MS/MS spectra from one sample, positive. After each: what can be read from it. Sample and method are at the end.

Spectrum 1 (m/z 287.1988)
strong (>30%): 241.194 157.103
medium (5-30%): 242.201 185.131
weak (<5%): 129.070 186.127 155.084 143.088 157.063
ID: Tentative composition C19H27O2+. (p = 0.61). It comes off at 6.6 min.
Peak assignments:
  241.194 = C18H25+ loss of CH2O2
  185.131 = C14H17+

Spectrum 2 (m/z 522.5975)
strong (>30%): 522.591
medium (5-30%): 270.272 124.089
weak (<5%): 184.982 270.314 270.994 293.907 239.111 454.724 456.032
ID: Tentative composition C36H76N+. This scan alone may not settle the call. It comes off at 10.4 min.

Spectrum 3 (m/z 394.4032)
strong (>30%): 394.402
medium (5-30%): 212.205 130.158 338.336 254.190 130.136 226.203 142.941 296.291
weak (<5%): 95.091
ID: Tentative composition C26H52NO+. It comes off at 9.0 min.

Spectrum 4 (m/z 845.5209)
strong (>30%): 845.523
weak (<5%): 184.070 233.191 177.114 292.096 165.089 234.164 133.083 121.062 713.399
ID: No confident match or formula. It comes off at 6.2 min.

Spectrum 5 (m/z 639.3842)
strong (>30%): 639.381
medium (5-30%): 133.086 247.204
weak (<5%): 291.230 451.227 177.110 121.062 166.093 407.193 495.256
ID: Tentative composition C36H56NaO8+. This scan alone may not settle the call. (p = 0.88). It comes off at 6.4 min.
Peak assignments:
  639.381 = precursor
  121.062 = C6H10NaO+

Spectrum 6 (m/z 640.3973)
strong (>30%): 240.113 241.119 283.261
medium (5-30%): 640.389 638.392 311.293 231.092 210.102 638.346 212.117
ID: Tentatively CCCCCCCCCCCCc1ccc(Nc2ccc3ccccc3c2N=Nc2cc(C)c(N=Nc3ccccc3)cc2OC)cc1 or a related isomer (C42H49N5O, [M+H]+). Class: Naphthalenes. (p = 0.54). It comes off at 11.0 min.
Peak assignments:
  240.113 = C14H14N3O+
  231.092 = C16H11N2+
  212.117 = C13H14N3+
  210.102 = C13H12N3+
Possible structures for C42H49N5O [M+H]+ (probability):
  CCCCCCCCCCCCc1ccc(Nc2ccc3ccccc3c2N=Nc2cc(C)c(N=Nc3ccccc3)cc2OC)cc1 54%
  other 46%

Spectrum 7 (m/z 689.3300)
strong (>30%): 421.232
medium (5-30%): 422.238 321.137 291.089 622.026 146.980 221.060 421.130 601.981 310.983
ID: Tentative composition C33H53O15+. This scan alone may not settle the call. It comes off at 3.5 min.

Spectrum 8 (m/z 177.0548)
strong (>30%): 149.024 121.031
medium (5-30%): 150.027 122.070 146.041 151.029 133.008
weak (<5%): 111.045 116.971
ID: Tentative composition C10H9O3+. Possibly formed in the source. (p = 0.71). It comes off at 3.5 min.
Peak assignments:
  149.024 = C8H5O3+ loss of C2H4
  111.045 = C6H7O2+ loss of C4H2O

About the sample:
Source given for the study: animalia
Instrument: maXis
Preparation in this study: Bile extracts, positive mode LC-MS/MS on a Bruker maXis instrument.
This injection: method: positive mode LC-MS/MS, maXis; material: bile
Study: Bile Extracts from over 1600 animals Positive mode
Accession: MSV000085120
